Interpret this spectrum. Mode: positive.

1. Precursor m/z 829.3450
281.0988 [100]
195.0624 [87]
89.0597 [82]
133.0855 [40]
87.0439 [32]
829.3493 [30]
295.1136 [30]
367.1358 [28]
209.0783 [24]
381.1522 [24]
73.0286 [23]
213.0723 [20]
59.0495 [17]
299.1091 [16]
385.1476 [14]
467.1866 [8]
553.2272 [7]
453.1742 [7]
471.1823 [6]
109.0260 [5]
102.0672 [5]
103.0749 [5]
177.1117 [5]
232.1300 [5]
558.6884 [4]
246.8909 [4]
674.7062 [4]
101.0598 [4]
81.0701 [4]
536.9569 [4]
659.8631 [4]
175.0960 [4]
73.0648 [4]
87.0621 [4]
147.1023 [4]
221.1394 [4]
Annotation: Fragments with one fitting formula: 103.0749 C5H11O2+, 89.0597 C4H9O2+, 87.0439 C4H7O2+, 73.0286 C3H5O2+. No formula scored well. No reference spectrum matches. Eluted at 9.1 min.

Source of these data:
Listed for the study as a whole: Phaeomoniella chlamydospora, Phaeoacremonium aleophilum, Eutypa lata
Mass spectrometer: Q Exactive
Material: fungal culture extract
Title: Fungal Siderophores
